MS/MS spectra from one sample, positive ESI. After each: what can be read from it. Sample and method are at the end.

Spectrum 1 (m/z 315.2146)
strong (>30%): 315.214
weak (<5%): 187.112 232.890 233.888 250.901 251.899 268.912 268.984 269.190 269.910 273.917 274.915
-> Composition C15H32NaO5+; not identified further. This ion alone may not settle the call. Collision energy 15.

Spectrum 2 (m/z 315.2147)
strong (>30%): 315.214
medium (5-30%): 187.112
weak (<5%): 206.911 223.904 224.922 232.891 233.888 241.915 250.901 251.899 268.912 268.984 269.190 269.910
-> Composition C15H32NaO5+; not identified further. This ion alone may not settle the call. Collision energy 25.

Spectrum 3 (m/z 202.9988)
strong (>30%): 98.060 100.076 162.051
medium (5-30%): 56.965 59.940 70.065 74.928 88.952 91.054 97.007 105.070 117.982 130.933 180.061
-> Not annotated. Collision energy 60.

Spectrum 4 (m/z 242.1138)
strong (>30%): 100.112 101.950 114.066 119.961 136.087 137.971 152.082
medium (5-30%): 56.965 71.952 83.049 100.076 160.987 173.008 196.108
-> Ion formula probably C10H16N3O4+. Much of the strong signal is not assigned to this ion. Collision energy 60.

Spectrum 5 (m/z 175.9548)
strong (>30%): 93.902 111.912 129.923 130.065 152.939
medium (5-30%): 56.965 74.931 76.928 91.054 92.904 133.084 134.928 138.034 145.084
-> Not annotated. Collision energy 40.

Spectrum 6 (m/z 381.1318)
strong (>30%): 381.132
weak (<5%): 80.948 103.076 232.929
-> Ion formula probably C20H22NaO6+. A better scan would help confirm this. Collision energy 25.

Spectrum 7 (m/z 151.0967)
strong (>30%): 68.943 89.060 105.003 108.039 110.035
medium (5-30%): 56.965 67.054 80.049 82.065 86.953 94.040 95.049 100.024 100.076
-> Likely formula C6H14O4 ([M+H]+, ion C6H15O4+). Much of the strong signal is not assigned to this ion. Collision energy 40.

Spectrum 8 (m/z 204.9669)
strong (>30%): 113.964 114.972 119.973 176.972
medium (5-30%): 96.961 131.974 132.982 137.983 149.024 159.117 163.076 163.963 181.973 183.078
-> Likely inorganic or metal-containing ion. Collision energy 20.

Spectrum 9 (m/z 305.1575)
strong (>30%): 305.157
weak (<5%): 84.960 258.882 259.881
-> Composition C12H26NaO7+; not identified further. This ion alone may not settle the call. Collision energy 25.

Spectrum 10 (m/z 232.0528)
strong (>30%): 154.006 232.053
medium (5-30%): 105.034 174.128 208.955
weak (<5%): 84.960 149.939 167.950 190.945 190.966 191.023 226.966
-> [M+H]+ of C13H10ClNO; best candidate, uncertain: 2-Amino-5-chlorobenzophenone, Nc1ccc(Cl)cc1C(=O)c1ccccc1. Collision energy 15.
Assigned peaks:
- m/z 105.034 C7H5O+
- m/z 154.006 C7H5ClNO+
- m/z 232.053 precursor
Candidates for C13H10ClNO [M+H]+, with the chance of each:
- 2-Amino-5-chlorobenzophenone, Nc1ccc(Cl)cc1C(=O)c1ccccc1, p=66%
- (2-amino-4-chlorophenyl)-phenylmethanone, Nc1cc(Cl)ccc1C(=O)c1ccccc1, p=6%
- 5-chloro-3-phenyl-1,3-dihydro-2,1-benzoxazole, Clc1ccc2c(c1)C(c1ccccc1)ON2, p=3%
- none of these, p=25%

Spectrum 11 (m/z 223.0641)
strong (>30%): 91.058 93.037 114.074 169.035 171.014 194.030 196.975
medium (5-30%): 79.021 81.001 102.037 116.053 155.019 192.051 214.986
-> Unknown. Collision energy 80.

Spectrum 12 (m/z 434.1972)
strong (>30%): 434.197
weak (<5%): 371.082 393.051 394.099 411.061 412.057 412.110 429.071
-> Composition C21H33NNaO5S+; not identified further. A better scan would help confirm this. Collision energy 10.

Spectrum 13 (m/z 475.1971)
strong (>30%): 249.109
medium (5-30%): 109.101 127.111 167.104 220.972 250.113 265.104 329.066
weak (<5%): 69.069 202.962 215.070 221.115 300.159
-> Ion formula probably C20H36NaO9S+. Collision energy 30.
Assigned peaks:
- m/z 109.101 C8H13+
- m/z 127.111 C8H15O+
- m/z 167.104 C8H16NaO2+
- m/z 220.972 C4H6NaO7S+
- m/z 249.109 C12H18NaO4+
- m/z 265.104 C12H18NaO5+
- m/z 329.066 C12H18NaO7S+

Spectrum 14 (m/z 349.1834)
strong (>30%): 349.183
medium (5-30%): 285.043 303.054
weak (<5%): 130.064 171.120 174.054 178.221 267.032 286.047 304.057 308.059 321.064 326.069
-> Composition C14H30NaO8+; not identified further. This ion alone may not settle the call. Collision energy 20.

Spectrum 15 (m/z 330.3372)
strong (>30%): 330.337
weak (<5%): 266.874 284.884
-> Composition C20H44NO2+; not identified further. A better scan would help confirm this. Collision energy 15.

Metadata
Organism listed for the study: Homo sapiens
Dataset: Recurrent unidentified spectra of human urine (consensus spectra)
